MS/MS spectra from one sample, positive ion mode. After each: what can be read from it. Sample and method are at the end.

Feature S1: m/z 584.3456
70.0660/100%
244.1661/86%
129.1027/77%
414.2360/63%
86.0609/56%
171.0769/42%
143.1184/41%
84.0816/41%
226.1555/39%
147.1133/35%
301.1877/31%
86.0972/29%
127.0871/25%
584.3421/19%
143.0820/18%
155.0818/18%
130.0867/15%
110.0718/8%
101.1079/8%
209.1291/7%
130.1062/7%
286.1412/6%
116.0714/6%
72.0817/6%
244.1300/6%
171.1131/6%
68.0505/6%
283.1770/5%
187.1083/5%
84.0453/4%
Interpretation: Fragments with one fitting formula: 171.1131 C8H15N2O2+, 171.0769 C7H11N2O3+, 155.0818 C7H11N2O2+, 147.1133 C6H15N2O2+, 143.1184 C7H15N2O+, 143.0820 C6H11N2O2+, 130.0867 C6H12NO2+, 129.1027 C6H13N2O+, 127.0871 C6H11N2O+, 116.0714 C5H10NO2+, 110.0718 C5H8N3+, 101.1079 C5H13N2+, 86.0972 C5H12N+, 86.0609 C4H8NO+, 84.0816 C5H10N+. Often a marker: 86.0972 (leucine or isoleucine immonium), 84.0816 (lysine or pipecolate immonium); isomers are possible. No confident formula. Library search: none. Retention time: 1.2 min.

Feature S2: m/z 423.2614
129.1027/100% = C6H13N2O+
84.0816/27% = C5H10N+
86.0972/10% = C5H12N+
242.1868/10% = C12H24N3O2+
70.0660/8% = C4H8N+
136.0762/4% = C8H10NO+
Interpretation: Tentatively Lys-Leu-Tyr, CC(C)CC(NC(=O)C(N)CCCCN)C(=O)NC(Cc1ccc(O)cc1)C(=O)O or a related isomer (C21H34N4O5, [M+H]+). Likely class: Polypeptides. (p = 0.53). Retention time: 1.3 min.
Ranked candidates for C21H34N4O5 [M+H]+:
- Lys-Leu-Tyr, CC(C)CC(NC(=O)C(N)CCCCN)C(=O)NC(Cc1ccc(O)cc1)C(=O)O, p=24%
- Lys-Ile-Tyr, CCC(C)C(NC(=O)C(N)CCCCN)C(=O)NC(Cc1ccc(O)cc1)C(=O)O, p=13%
- Leu-Lys-Tyr, CC(C)CC(N)C(=O)NC(CCCCN)C(=O)NC(Cc1ccc(O)cc1)C(=O)O, p=11%
- other, p=52%

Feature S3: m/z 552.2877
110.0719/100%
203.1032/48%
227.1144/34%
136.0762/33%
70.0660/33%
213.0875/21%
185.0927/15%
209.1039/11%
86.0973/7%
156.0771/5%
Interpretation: Fragments with one fitting formula: 156.0771 C6H10N3O2+, 136.0762 C8H10NO+, 110.0719 C5H8N3+, 86.0973 C5H12N+. Often a marker: 136.0762 (tyrosine immonium), 110.0719 (histidine immonium); isomers are possible. No confident formula. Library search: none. Retention time: 1.5 min.

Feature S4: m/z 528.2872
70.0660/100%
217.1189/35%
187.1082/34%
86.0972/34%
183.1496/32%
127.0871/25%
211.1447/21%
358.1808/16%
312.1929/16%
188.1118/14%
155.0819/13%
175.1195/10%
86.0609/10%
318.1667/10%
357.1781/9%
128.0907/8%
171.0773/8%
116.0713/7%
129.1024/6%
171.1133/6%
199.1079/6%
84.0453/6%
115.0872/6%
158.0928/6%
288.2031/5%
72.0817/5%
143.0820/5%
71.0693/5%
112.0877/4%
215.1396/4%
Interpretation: Likely formula C23H38N6O8 ([M+H]+, ion C23H39N6O8+). What was isolated is the M+1 isotope of that ion. (p = 0.78). Retention time: 1.8 min.

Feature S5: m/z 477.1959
70.0660/100% = C4H8N+
477.1956/83% = precursor
237.1214/82% = C10H18N2NaO3+
378.1287/39% = C15H21N3NaO7+ (C5H9NO lost)
72.0816/28% = C4H10N+
235.0691/28%
263.0638/27% = C7H11N4O7+
86.0972/26% = C5H12N+
138.0530/20% = C5H9NNaO2+
129.1027/19% = C6H13N2O+
229.1566/18% = C14H22NaO+
127.0872/17% = C6H11N2O+
110.0717/14% = C5H8N3+
281.0739/14% = C7H13N4O8+
187.1081/13% = C8H15N2O3+
84.0817/12% = C5H10N+
86.0607/12% = C4H8NO+
140.0684/11% = C5H11NNaO2+
155.0818/11% = C7H11N2O2+
91.8906/10%
231.0976/9% = C9H15N2O5+
84.0452/8% = C4H6NO+
244.1297/8% = C10H18N3O4+
120.0811/8% = C8H10N+
150.0556/7% = C8H8NO2+
181.9058/6%
56.0505/5% = C3H6N+
Interpretation: Likely formula C20H30N4O8 ([M+Na]+, ion C20H30N4NaO8+). (p = 0.89). Retention time: 2.4 min.
Ranked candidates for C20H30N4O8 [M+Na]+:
- CC(C)C(NC(=O)C1CCCN1C(=O)C(CCC(=O)O)NC(=O)C1CCC(=O)N1)C(=O)O (in silico), p=19%
- other, p=81%

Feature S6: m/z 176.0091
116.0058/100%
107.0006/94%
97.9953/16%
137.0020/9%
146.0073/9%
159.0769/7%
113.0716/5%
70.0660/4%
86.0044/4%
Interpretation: No confident formula. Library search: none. Retention time: 2.4 min.

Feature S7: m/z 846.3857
171.0769/100% = C7H11N2O3+
86.0608/75% = C4H8NO+
272.1251/50% = C11H18N3O5+
405.1621/34%
254.1142/28% = C11H16N3O4+
143.0819/27% = C6H11N2O2+
235.0934/23% = C8H15N2O6+
159.0772/20% = C6H11N2O3+
86.0972/19% = C5H12N+
74.0609/18% = C3H8NO+
387.1522/16%
91.8885/16%
244.1296/15% = C10H18N3O4+
226.1196/14% = C10H16N3O3+
131.0821/13% = C5H11N2O2+
134.0452/12% = C4H8NO4+
70.0661/12% = C4H8N+
143.1181/11% = C7H15N2O+
274.1038/11% = C10H16N3O6+
188.1040/11% = C7H14N3O3+
217.0830/11% = C8H13N2O5+
442.2287/9%
616.5368/7%
68.0503/7% = C4H6N+
524.0655/7%
177.9965/6%
77.0059/6%
74.9282/6%
Interpretation: Ion formula probably C34H56N9O16+. (p = 0.79). Retention time: 2.6 min.

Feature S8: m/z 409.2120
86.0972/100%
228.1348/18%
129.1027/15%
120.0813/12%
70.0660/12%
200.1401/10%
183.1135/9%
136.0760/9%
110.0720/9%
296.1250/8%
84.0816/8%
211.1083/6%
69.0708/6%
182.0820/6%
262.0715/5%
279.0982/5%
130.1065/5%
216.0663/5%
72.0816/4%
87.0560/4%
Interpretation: Fragments with one fitting formula: 136.0760 C8H10NO+, 129.1027 C6H13N2O+, 120.0813 C8H10N+, 110.0720 C5H8N3+, 86.0972 C5H12N+, 84.0816 C5H10N+. Often a marker: 86.0972 (leucine or isoleucine immonium); isomers are possible. No confident formula. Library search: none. Retention time: 2.7 min.

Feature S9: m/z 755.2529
70.0660/100% = C4H8N+
296.1246/40% = C13H18N3O5+
167.0820/35%
227.1029/27%
139.0870/27%
344.1822/20% = C15H26N3O6+
199.1084/20%
229.1187/15%
365.1462/13%
413.2042/13%
227.0685/8%
171.0769/8%
225.0879/8% = C10H13N2O4+
209.0562/7%
250.1193/7% = C12H16N3O3+
84.0450/6% = C4H6NO+
86.0609/6% = C4H8NO+
185.0930/6% = C8H13N2O3+
393.1423/6%
278.1151/6% = C13H16N3O4+
254.1154/5%
181.0615/5% = C8H9N2O3+
197.0934/5% = C9H13N2O3+
116.0716/5% = C5H10NO2+
140.0116/5%
86.0975/5% = C5H12N+
157.0980/4% = C7H13N2O2+
296.0905/4% = C10H19NO7P+
72.0818/4% = C4H10N+
181.0989/4% = C7H18O3P+
326.1721/4% = C15H24N3O5+
Interpretation: Ion formula probably C27H44N6O17P+. (p = 0.53). Retention time: 3.1 min.

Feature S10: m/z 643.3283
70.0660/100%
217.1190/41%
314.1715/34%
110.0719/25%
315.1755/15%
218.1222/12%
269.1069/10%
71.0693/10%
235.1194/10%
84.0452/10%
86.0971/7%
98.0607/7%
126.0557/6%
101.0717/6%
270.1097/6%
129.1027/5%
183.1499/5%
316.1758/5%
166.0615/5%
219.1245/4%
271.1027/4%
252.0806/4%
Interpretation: Fragments with one fitting formula: 129.1027 C6H13N2O+, 126.0557 C6H8NO2+, 110.0719 C5H8N3+, 101.0717 C4H9N2O+, 98.0607 C5H8NO+, 86.0971 C5H12N+, 84.0452 C4H6NO+. Often a marker: 110.0719 (histidine immonium); isomers are possible. No confident formula. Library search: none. Retention time: 3.1 min.

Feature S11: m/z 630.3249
70.0660/100% = C4H8N+
244.1298/99% = C10H18N3O4+
147.0768/41% = C5H11N2O3+
129.1027/20% = C6H13N2O+
215.1395/18% = C10H19N2O3+
155.0820/17% = C7H11N2O2+
86.0973/17% = C5H12N+
127.0871/16% = C6H11N2O+
84.0816/13% = C5H10N+
130.0503/12% = C5H8NO3+
72.0817/11% = C4H10N+
120.0813/11% = C8H10N+
227.1033/10% = C10H15N2O4+
272.1609/7% = C12H22N3O4+
222.1247/6% = C11H16N3O2+
242.0773/6% = C9H12N3O5+
240.1346/6% = C11H18N3O3+
171.0769/6% = C7H11N2O3+
86.0608/5% = C4H8NO+
417.2253/5%
84.0451/5% = C4H6NO+
391.1993/5% = C19H27N4O5+
71.0694/4%
284.1255/4%
416.2218/4%
Interpretation: Likely formula C30H43N7O8 ([M+H]+, ion C30H44N7O8+). Likely class: Polypeptides. This scan alone may not settle the call. (p = 0.84). Retention time: 3.8 min.
Ranked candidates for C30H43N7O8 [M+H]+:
- NCCCCC(NC(=O)C1CCC(=O)N1)C(=O)NC(Cc1ccccc1)C(=O)N1CCCC1C(=O)NC(CCC(N)=O)C(=O)O (in silico), p=18%
- other, p=82%

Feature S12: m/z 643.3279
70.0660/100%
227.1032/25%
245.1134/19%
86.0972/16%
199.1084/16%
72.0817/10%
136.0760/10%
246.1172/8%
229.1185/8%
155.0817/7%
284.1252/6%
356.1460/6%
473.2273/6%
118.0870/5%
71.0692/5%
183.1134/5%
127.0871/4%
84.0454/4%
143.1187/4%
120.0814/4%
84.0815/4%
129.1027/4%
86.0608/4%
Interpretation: Fragments with one fitting formula: 155.0817 C7H11N2O2+, 136.0760 C8H10NO+, 118.0870 C5H12NO2+, 86.0972 C5H12N+. Often a marker: 86.0972 (leucine or isoleucine immonium); isomers are possible. No confident formula. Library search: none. Retention time: 4.3 min.

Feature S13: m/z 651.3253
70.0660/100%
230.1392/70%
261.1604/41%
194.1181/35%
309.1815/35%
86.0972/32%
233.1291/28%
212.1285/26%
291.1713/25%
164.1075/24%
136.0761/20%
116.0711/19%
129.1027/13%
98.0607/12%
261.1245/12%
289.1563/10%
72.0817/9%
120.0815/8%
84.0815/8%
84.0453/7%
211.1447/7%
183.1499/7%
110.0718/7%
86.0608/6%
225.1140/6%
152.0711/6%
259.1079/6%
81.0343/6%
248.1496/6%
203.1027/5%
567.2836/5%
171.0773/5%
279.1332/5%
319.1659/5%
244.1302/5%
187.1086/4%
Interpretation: Fragments with one fitting formula: 171.0773 C7H11N2O3+, 164.1075 C10H14NO+, 152.0711 C8H10NO2+, 136.0761 C8H10NO+, 129.1027 C6H13N2O+, 120.0815 C8H10N+, 116.0711 C5H10NO2+, 110.0718 C5H8N3+, 98.0607 C5H8NO+, 86.0972 C5H12N+, 86.0608 C4H8NO+, 84.0815 C5H10N+, 84.0453 C4H6NO+, 81.0343 C5H5O+. Often a marker: 136.0761 (tyrosine immonium), 86.0972 (leucine or isoleucine immonium); isomers are possible. No confident formula. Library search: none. Retention time: 4.3 min.

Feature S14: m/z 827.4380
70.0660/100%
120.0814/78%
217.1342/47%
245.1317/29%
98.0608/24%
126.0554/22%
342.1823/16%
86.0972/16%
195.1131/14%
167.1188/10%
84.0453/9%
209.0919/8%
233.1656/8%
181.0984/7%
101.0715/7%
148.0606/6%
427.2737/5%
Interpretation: Fragments with one fitting formula: 167.1188 C9H15N2O+, 126.0554 C6H8NO2+, 120.0814 C8H10N+, 101.0715 C4H9N2O+, 98.0608 C5H8NO+, 86.0972 C5H12N+, 84.0453 C4H6NO+. Often a marker: 120.0814 (phenylalanine immonium), 86.0972 (leucine or isoleucine immonium); isomers are possible. No confident formula. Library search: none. Retention time: 4.9 min.

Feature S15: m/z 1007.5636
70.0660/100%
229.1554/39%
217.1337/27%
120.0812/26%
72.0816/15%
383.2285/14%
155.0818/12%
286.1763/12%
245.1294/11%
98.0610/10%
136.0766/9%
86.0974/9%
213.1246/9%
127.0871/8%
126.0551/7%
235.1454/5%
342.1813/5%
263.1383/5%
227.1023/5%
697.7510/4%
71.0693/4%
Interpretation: Fragments with one fitting formula: 155.0818 C7H11N2O2+, 136.0766 C8H10NO+, 127.0871 C6H11N2O+, 126.0551 C6H8NO2+, 120.0812 C8H10N+, 98.0610 C5H8NO+, 72.0816 C4H10N+. Often a marker: 120.0812 (phenylalanine immonium); isomers are possible. No confident formula. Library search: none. Retention time: 6.4 min.

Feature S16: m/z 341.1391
147.0445/100% = C9H7O2+
177.0552/53% = C10H9O3+
107.0498/47% = C7H7O+
137.0602/27% = C8H9O2+
145.0286/12% = C9H5O2+
341.1389/10% = precursor
198.1283/5%
Interpretation: [M+H]+ of C20H20O5; best candidate, uncertain: COc1cc(C=CC(=O)CC(=O)CCc2ccc(O)cc2)ccc1O. Likely class: Diarylheptanoids. (p = 0.53). Retention time: 10.1 min.
Ranked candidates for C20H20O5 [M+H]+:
- COc1cc(C=CC(=O)CC(=O)CCc2ccc(O)cc2)ccc1O, p=53%
- other, p=47%

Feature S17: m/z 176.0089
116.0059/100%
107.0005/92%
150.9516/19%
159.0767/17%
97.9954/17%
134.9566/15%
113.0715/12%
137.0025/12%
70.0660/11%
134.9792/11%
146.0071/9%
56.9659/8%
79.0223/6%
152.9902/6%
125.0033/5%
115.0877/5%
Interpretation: No confident formula. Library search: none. Retention time: 14.5 min.

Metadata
Organism or sample type: Bifidobacterium longum
MS platform: Q Exactive
Preparation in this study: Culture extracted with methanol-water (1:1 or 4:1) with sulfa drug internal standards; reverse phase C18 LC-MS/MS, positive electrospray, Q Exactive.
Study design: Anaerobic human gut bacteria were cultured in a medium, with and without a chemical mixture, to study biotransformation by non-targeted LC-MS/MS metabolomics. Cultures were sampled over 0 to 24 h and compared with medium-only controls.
Treatment: chemical mixture added
Method: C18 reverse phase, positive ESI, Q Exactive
Extract: methanol-water 1:1
Time: 6 h
Strain: ATCC 15697
Study: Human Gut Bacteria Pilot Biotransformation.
